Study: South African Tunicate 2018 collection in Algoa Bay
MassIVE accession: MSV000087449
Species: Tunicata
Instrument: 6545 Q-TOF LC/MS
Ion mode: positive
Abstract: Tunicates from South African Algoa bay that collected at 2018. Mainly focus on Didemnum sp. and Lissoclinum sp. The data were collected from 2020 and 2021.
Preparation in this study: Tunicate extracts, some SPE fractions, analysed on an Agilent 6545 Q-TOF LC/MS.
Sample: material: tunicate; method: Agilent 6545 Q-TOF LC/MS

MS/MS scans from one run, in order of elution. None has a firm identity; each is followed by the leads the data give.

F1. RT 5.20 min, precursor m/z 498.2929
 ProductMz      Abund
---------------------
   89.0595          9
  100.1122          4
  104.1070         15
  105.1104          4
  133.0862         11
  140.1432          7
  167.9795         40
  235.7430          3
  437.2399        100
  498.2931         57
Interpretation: Best ion formula, uncertain: C23H40N5O7+. The call may need more than this one scan. Confidence 0.57.
Fragment ions: 89.0595 = C4H9O2+; 104.1070 = C5H14NO+; 133.0862 = C6H13O3+; 140.1432 = C9H18N+; 437.2399 = C21H33N4O6+; 498.2931 = C23H40N5O7+ precursor

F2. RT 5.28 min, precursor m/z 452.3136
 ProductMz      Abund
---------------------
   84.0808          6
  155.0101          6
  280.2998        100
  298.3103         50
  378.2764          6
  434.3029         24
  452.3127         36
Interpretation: [M+H]+ of LPE O-17:1, C22H46NO6P. A better scan would help confirm this. Confidence 0.90.
Fragment ions: 84.0808 = C5H10N+; 155.0101 = C3H8O5P+; 280.2998 = C19H38N+; 298.3103 = C19H40NO+; 378.2764 = C19H41NO4P+; 434.3029 = C22H45NO5P+; 452.3127 = C22H47NO6P+ precursor

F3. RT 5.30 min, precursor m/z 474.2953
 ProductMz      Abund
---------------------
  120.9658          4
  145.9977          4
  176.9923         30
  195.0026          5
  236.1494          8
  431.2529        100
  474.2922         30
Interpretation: A weak lead: LPE O-17:1, C22H46NO6P, [M+Na]+. Confidence 0.87.
Fragment ions: 176.9923 = C3H7NaO5P+; 195.0026 = C3H9NaO6P+; 431.2529 = C20H41NaO6P+; 474.2922 = C22H46NNaO6P+ precursor

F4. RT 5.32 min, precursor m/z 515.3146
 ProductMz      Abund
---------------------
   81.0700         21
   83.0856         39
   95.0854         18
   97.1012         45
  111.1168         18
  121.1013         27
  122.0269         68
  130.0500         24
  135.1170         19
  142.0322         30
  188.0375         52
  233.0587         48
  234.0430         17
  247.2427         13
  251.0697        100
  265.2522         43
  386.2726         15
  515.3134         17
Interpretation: Best ion formula, uncertain: C26H47N2O6S+. Confidence 0.80.
Fragment ions: 81.0700 = C6H9+; 83.0856 = C6H11+; 95.0854 = C7H11+; 97.1012 = C7H13+; 111.1168 = C8H15+; 121.1013 = C9H13+; 122.0269 = C3H8NO2S+; 130.0500 = C5H8NO3+; 135.1170 = C10H15+; 142.0322 = C6H8NOS+; 188.0375 = C7H10NO3S+; 234.0430 = C8H12NO5S+; 247.2427 = C18H31+; 265.2522 = C18H33O+; 386.2726 = C21H40NO3S+; 515.3134 = C26H47N2O6S+ precursor

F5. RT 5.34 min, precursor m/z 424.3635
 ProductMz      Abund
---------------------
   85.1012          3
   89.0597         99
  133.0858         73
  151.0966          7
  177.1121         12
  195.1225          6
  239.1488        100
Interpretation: Likely Laureth-5, CCCCCCCCCCCCOCCOCCOCCOCCOCCO or a close isomer (C22H46O6, [M+NH4]+). Class: Organooxygen compounds. Confidence 0.78.
Candidates for C22H46O6 [M+NH4]+, with the chance of each: Laureth-5, CCCCCCCCCCCCOCCOCCOCCOCCOCCO (49%); CCCCCCCCCCC(C)OCCOCCOCCOCCOCCO (17%); CCCCCCCCCC(CC)OCCOCCOCCOCCOCCO (9%); CCCCCCCC(CCCC)OCCOCCOCCOCCOCCO (4%); not listed (21%)
Fragment ions: 151.0966 = C6H15O4+; 195.1225 = C8H19O5+; 239.1488 = C10H23O6+

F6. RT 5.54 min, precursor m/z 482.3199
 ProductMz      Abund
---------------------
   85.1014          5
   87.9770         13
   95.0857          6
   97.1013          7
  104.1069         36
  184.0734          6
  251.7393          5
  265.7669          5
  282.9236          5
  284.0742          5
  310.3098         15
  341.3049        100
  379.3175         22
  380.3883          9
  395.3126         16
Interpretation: Low-mass fragments fit 104.1069 C5H14NO+, 97.1013 C7H13+, 95.0857 C7H11+, 85.1014 C6H13+. No formula scored well. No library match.

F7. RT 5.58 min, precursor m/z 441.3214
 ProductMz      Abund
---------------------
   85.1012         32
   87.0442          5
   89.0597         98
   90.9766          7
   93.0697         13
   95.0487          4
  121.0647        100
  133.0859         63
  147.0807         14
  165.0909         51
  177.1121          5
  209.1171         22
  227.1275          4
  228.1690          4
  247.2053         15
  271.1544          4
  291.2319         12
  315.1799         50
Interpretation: [M+H]+ of C25H44O6; a weak lead is CCCCCCCCCc1ccc(OCCOCCOCCOCCOCCO)cc1 or something close to it. Class: Benzene and substituted derivatives. Confidence 0.51.
Candidates for C25H44O6 [M+H]+, with the chance of each: CCCCCCC(C)(C)c1ccc(OCCOCCOCCOCCOCCO)cc1 (23%); CCCCCCCCCc1ccc(OCCOCCOCCOCCOCCO)cc1 (22%); not listed (55%)
Fragment ions: 85.1012 = C6H13+; 87.0442 = C4H7O2+; 93.0697 = C7H9+; 95.0487 = C6H7O+; 121.0647 = C8H9O+; 147.0807 = C10H11O+; 165.0909 = C10H13O2+; 209.1171 = C12H17O3+; 227.1275 = C12H19O4+; 247.2053 = C17H27O+; 271.1544 = C14H23O5+; 291.2319 = C19H31O2+; 315.1799 = C16H27O6+

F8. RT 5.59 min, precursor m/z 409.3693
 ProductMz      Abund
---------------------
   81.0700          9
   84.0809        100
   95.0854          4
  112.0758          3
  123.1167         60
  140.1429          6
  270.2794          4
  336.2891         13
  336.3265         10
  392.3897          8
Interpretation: Low-mass fragments fit 140.1429 C9H18N+, 123.1167 C9H15+, 84.0809 C5H10N+, 81.0700 C6H9+. No formula scored well. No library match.

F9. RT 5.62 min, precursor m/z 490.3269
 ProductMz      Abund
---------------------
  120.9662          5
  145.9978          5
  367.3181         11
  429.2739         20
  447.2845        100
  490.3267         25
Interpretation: Likely the lipid LPE O-18:0 (C23H50NO6P, [M+Na]+). Confidence 0.83.
Fragment ions: 145.9978 = C2H6NNaO3P+; 367.3181 = C21H44NaO3+; 429.2739 = C21H43NaO5P+; 447.2845 = C21H45NaO6P+; 490.3267 = C23H50NNaO6P+ precursor

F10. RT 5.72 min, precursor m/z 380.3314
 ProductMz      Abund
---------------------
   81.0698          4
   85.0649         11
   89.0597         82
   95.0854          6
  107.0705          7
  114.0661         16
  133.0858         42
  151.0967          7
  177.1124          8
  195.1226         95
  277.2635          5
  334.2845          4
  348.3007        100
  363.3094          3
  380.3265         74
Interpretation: Low-mass fragments fit 107.0705 C4H11O3+, 95.0854 C7H11+, 89.0597 C4H9O2+. No formula scored well. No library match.

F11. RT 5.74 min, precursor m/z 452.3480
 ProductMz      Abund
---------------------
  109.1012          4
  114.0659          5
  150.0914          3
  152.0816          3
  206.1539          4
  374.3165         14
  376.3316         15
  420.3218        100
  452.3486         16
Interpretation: Neutral losses: CH4O to 420.3218. Formula candidates: C25H46N3O4+ (score 0.89, explains 97%). Top candidate: [M+H]+ of C25H45N3O4. Assuming C25H46N3O4+: main product ions: 420.3218 C24H42N3O3+, 376.3316 C23H42N3O+, 374.3165 C23H40N3O+, 206.1539 C13H20NO+, 114.0659 C4H8N3O+, 109.1012 C8H13+. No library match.

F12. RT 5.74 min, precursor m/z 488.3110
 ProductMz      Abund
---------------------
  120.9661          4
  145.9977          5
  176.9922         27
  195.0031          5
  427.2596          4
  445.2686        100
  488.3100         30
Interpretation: Likely the lipid LPE O-18:1 (C23H48NO6P, [M+Na]+). Confidence 0.72.
Fragment ions: 145.9977 = C2H6NNaO3P+; 176.9922 = C3H7NaO5P+; 195.0031 = C3H9NaO6P+; 445.2686 = C21H43NaO6P+; 488.3100 = C23H48NNaO6P+ precursor

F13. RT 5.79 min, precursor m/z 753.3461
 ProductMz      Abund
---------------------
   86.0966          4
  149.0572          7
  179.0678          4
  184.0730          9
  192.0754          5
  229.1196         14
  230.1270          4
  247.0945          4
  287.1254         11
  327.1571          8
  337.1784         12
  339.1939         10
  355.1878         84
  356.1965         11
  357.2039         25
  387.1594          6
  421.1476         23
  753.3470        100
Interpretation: Low-mass fragments fit 86.0966 C5H12N+. Formula candidates: C39H54NaO13+ (score 0.11, explains 94%). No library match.

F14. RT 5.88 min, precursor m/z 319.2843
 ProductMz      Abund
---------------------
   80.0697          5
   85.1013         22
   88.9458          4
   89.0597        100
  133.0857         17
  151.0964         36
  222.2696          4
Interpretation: Likely Triethylene Glycol Monododecyl Ether, CCCCCCCCCCCCOCCOCCOCCO or a close isomer (C18H38O4, [M+H]+). Confidence 0.79.
Candidates for C18H38O4 [M+H]+, with the chance of each: Triethylene Glycol Monododecyl Ether, CCCCCCCCCCCCOCCOCCOCCO (79%); not listed (21%)
Fragment ions: 85.1013 = C6H13+; 151.0964 = C6H15O4+

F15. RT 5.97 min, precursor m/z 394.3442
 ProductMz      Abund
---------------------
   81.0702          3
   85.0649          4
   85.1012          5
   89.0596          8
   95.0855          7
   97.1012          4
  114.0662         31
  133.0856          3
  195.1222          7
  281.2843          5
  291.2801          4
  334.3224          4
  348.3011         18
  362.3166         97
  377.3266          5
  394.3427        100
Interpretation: Neutral losses: CH4O to 362.3166, C2H6O to 348.3011. Low-mass fragments fit 95.0855 C7H11+, 89.0596 C4H9O2+, 85.1012 C6H13+. No formula scored well. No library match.

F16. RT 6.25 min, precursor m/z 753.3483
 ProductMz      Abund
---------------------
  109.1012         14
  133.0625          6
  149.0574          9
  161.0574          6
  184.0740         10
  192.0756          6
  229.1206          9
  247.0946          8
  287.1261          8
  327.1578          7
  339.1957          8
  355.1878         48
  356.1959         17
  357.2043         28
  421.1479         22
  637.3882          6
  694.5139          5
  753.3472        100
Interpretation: Low-mass fragments fit 109.1012 C8H13+. No formula scored well. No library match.

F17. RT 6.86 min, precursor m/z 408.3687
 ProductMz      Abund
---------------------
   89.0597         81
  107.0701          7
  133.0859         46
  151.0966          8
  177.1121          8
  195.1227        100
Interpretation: [M+NH4]+ of C22H46O5; a weak lead is 2-[2-[2-(2-tetradecoxyethoxy)ethoxy]ethoxy]ethanol, CCCCCCCCCCCCCCOCCOCCOCCOCCO or something close to it. Confidence 0.64.
Candidates for C22H46O5 [M+NH4]+, with the chance of each: 2-[2-[2-(2-tetradecoxyethoxy)ethoxy]ethoxy]ethanol, CCCCCCCCCCCCCCOCCOCCOCCOCCO (64%); not listed (36%)
Fragment ions: 107.0701 = C4H11O3+; 151.0966 = C6H15O4+; 195.1227 = C8H19O5+

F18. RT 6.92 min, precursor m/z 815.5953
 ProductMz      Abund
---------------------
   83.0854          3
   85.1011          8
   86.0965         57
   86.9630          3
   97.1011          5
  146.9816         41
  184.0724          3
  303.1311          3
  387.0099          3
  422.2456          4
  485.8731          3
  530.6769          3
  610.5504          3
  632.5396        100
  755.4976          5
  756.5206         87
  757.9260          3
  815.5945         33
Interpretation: Neutral losses: C3H9N to 756.5206. Low-mass fragments fit 86.0965 C5H12N+, 85.1011 C6H13+. No formula scored well. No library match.

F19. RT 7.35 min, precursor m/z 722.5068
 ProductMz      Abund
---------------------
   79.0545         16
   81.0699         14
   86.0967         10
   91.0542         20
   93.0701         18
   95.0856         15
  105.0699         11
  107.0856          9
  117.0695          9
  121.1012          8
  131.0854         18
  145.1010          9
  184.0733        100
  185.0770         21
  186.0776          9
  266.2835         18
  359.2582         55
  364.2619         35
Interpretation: Low-mass fragments fit 145.1010 C11H13+, 131.0854 C10H11+, 121.1012 C9H13+, 117.0695 C9H9+, 107.0856 C8H11+, 105.0699 C8H9+, 95.0856 C7H11+, 93.0701 C7H9+, 91.0542 C7H7+, 86.0967 C5H12N+, 81.0699 C6H9+, 79.0545 C6H7+. No formula scored well. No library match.

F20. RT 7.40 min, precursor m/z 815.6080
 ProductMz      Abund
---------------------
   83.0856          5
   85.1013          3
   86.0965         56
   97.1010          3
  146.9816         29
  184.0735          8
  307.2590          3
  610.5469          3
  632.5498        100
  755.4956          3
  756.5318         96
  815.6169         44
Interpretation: A weak lead: SM 41:5;O2, C46H85N2O6P, [M+Na]+. Confidence 0.97.
Fragment ions: 83.0856 = C6H11+; 86.0965 = C5H12N+; 146.9816 = C2H5NaO4P+; 756.5318 = C43H76NNaO6P+

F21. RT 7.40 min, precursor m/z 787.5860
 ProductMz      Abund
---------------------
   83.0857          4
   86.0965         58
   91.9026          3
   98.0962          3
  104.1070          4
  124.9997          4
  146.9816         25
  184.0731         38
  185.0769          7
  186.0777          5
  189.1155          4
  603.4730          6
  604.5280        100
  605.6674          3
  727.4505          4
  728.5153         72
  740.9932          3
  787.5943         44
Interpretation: Neutral losses: C3H9N to 728.5153. Low-mass fragments fit 86.0965 C5H12N+. No formula scored well. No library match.

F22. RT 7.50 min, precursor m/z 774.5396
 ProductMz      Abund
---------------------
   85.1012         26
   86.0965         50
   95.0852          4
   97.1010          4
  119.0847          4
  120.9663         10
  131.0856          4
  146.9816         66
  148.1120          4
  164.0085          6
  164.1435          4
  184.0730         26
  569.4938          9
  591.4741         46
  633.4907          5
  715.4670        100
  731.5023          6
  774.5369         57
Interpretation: Likely formula C43H78NO7P ([M+Na]+, ion C43H78NNaO7P+). Class: Glycerophospholipids. Confidence 0.83.
Fragment ions: 85.1012 = C6H13+; 86.0965 = C5H12N+; 146.9816 = C2H5NaO4P+; 164.0085 = C2H8NNaO4P+; 164.1435 = C11H18N+; 633.4907 = C42H65O4+; 715.4670 = C40H69NaO7P+; 731.5023 = C41H73NaO7P+; 774.5369 = C43H78NNaO7P+ precursor

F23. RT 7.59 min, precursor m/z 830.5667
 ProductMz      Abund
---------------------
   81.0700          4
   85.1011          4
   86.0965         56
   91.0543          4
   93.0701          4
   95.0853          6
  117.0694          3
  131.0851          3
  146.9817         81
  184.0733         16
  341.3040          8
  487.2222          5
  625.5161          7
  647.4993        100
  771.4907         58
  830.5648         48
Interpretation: Likely formula C46H82NO8P ([M+Na]+, ion C46H82NNaO8P+). Class: Glycerophospholipids. Confidence 0.74.
Fragment ions: 86.0965 = C5H12N+; 91.0543 = C7H7+; 95.0853 = C7H11+; 146.9817 = C2H5NaO4P+; 341.3040 = C21H41O3+; 487.2222 = C25H37NaO6P+; 771.4907 = C43H73NaO8P+; 830.5648 = C46H82NNaO8P+ precursor

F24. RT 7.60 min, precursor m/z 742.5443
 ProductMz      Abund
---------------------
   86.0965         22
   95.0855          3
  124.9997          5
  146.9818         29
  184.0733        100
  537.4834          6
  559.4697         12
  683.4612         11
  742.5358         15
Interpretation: Likely formula C41H76NO8P ([M+H]+, ion C41H77NO8P+). Confidence 0.75.
Fragment ions: 86.0965 = C5H12N+; 124.9997 = C2H6O4P+; 184.0733 = C5H15NO4P+; 559.4697 = C36H63O4+; 683.4612 = C38H68O8P+; 742.5358 = C41H77NO8P+ precursor

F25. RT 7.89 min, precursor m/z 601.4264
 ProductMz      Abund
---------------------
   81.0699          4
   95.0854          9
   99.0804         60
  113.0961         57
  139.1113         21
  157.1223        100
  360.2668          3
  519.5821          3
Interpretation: Low-mass fragments fit 95.0854 C7H11+. Formula candidates: C40H57O4+ (score 0.29, explains 91%). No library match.
